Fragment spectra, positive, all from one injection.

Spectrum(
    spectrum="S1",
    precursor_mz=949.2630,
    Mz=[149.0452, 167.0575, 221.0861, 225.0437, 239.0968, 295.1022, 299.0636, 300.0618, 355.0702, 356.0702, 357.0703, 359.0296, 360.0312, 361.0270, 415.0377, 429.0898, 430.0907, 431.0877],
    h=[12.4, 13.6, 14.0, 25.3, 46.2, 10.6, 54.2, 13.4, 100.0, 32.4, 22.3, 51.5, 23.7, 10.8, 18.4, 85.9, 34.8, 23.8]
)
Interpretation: Likely siloxane background ion. Estimated probability 0.95. tR 636 s.

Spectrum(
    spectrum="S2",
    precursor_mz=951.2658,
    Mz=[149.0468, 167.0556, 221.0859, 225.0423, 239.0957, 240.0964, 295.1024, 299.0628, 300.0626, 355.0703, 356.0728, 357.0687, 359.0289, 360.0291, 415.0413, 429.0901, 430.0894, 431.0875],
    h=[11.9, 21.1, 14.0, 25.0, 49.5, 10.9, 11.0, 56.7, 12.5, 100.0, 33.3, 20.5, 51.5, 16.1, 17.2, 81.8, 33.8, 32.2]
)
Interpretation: Likely siloxane background ion. Estimated probability 0.95. tR 638 s.

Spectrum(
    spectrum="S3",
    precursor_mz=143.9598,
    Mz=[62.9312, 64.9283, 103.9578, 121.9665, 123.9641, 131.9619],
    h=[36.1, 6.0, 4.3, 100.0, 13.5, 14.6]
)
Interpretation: Likely inorganic or metal-containing ion. Estimated probability 0.80. tR 725 s.

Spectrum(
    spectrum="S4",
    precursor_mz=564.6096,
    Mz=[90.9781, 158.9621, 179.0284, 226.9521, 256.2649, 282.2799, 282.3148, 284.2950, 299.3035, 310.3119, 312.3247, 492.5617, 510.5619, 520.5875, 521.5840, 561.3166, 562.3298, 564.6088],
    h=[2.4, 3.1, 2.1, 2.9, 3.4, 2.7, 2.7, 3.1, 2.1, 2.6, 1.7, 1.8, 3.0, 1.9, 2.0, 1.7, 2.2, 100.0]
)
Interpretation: Tentative composition C38H78NO+. tR 762 s.

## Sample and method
Source given for the study: food metagenome
Mass spectrometer: maXis
Preparation in this study: Standard global foodomics ethanol extraction; C18 reversed-phase UHPLC; Bruker maXis Impact QTOF, positive polarity LC-MS/MS.
Study design: A survey of commercially available and homemade beverages (beer, wine, spirits, coffee, tea, milk, juices, soda, kombucha) profiled by untargeted LC-MS/MS for a global foodomics reference. Samples are different beverage types without designed replicates or interventions.
Extract: ethanol extraction
Method: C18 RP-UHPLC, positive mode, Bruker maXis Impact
Material: alpirsbacher beer (5.2% alc/vol)
Beverage category: beer
Study: GFOP beverage
Tags: food, beverage
Repository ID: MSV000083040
